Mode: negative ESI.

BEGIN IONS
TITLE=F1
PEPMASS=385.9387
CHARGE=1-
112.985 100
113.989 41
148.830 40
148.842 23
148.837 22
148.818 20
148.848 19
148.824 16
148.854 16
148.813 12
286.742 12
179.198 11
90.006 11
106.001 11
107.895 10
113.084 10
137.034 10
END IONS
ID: Reads as inorganic or metal-containing ion. Retention time: 14.3 min. Energy setting: 30.

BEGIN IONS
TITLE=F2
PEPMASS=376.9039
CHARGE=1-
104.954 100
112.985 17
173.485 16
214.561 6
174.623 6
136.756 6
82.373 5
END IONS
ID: Reads as inorganic or metal-containing ion. Retention time: 15.6 min. Energy setting: 30.

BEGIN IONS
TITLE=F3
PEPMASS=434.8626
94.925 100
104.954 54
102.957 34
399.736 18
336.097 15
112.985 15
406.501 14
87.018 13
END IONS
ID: Reads as inorganic or metal-containing ion. Retention time: 15.7 min. Energy setting: 30.

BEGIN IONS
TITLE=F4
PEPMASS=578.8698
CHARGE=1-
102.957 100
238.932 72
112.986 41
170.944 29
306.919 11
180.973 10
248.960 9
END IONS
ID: Reads as inorganic or metal-containing ion. Retention time: 16.0 min. Energy setting: 30.

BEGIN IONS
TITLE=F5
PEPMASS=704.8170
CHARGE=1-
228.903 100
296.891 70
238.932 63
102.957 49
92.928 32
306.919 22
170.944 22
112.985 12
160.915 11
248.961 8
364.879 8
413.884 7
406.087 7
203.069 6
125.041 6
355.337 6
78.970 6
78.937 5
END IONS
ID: Likely salt cluster ion: C9H9O18Cl2Na10-. Retention time: 16.5 min. Energy setting: 30.

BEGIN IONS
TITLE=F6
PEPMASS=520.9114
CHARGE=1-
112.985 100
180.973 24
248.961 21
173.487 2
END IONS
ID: Reads as inorganic or metal-containing ion. Retention time: 16.5 min. Energy setting: 30.

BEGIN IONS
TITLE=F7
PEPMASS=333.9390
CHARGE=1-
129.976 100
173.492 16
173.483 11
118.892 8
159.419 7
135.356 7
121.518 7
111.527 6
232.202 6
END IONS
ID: Reads as inorganic or metal-containing ion. A better scan would help confirm this. Retention time: 17.3 min. Energy setting: 30.

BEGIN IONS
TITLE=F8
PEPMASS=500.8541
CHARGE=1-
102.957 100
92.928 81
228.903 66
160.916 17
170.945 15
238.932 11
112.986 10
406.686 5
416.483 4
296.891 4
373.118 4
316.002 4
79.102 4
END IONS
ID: Reads as inorganic or metal-containing ion. Retention time: 17.4 min. Energy setting: 30.

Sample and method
Source: Helicoverpa armigera
Acquired on: Thermo Fusion Tribrid Orbitrap
Run details: medium: artificial diet; treatment: artificial diet with rCanPI-7 protease inhibitor; material: whole larvae; time: mid response (12-24 h); method: negative mode; chromatography: Reversed phase; ACQUITY UPLC HSS T3 (100 x 2.1mm,1.8um)
Title: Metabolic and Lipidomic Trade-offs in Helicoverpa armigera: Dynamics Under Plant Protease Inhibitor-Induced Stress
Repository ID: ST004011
